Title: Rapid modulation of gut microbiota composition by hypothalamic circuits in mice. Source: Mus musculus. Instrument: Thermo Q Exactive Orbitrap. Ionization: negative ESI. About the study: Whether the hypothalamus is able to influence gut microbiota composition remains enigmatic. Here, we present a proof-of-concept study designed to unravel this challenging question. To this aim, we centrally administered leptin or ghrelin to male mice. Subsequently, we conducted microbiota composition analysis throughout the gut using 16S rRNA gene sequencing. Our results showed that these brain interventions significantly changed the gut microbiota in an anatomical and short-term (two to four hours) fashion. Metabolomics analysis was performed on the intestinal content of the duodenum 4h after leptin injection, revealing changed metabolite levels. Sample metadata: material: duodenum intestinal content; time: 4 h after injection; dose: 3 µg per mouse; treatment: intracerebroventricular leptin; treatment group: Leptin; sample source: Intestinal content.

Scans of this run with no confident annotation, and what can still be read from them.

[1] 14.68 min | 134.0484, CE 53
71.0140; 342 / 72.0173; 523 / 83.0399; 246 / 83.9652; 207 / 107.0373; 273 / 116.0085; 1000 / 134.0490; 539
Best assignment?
Formula: undetermined. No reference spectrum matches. The spectrum may be mixed.

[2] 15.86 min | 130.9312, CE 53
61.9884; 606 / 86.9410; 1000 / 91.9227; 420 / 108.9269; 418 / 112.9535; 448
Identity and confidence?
Reads as inorganic or metal-containing ion. Confidence 0.65. The spectrum may be mixed.

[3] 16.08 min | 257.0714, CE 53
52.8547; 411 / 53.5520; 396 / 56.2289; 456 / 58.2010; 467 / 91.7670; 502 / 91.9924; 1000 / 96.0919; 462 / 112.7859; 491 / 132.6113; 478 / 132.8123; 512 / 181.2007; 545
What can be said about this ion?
Ion formula probably C9H13N4O3S-. Some main peaks are unassigned, so the spectrum may be mixed.

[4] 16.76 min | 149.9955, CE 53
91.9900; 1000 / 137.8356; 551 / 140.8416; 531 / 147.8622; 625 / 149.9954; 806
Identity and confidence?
Reads as inorganic or metal-containing ion. Confidence 0.65.

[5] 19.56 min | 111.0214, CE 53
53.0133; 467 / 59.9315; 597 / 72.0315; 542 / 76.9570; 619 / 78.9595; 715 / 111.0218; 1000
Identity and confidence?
Reads as inorganic or metal-containing ion. Confidence 0.65.

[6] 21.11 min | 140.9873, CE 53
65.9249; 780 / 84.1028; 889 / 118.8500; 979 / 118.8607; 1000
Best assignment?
Reads as inorganic or metal-containing ion. Confidence 0.65.

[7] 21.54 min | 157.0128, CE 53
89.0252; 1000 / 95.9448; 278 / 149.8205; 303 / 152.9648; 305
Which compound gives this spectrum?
Reads as inorganic or metal-containing ion. Confidence 0.65.

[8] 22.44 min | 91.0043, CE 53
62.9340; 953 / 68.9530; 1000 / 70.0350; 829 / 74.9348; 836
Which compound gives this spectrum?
Reads as inorganic or metal-containing ion. Confidence 0.65.

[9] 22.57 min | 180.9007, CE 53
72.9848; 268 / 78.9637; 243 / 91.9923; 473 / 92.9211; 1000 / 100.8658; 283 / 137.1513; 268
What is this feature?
Reads as inorganic or metal-containing ion. Confidence 0.65. The spectrum may be mixed.

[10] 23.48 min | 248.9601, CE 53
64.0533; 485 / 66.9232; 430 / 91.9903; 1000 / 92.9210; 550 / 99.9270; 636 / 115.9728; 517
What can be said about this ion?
Reads as inorganic or metal-containing ion. Confidence 0.65.

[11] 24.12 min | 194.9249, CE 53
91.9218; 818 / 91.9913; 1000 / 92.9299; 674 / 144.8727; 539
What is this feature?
Reads as inorganic or metal-containing ion. Confidence 0.65.

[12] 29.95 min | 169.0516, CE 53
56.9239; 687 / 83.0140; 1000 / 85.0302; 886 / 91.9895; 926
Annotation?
Ion formula probably C8H9O4-. Confidence 0.57.
Fragment ions: 83.0140 C4H3O2- (loss of C4H6O2); 85.0302 C4H5O2- (loss of C4H4O2)

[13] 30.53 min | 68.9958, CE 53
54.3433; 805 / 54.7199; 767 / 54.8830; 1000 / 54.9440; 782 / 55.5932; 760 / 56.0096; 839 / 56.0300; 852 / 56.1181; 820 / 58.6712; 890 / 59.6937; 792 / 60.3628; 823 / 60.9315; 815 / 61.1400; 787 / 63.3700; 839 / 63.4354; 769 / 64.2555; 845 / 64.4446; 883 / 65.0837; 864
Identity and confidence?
Reads as inorganic or metal-containing ion. Confidence 0.65.

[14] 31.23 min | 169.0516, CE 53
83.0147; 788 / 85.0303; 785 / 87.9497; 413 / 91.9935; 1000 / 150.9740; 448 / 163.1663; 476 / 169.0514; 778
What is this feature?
Ion formula probably C8H9O4-.

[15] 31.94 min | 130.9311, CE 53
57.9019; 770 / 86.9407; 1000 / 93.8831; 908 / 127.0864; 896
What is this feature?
Reads as inorganic or metal-containing ion. Confidence 0.65. The spectrum may be mixed.
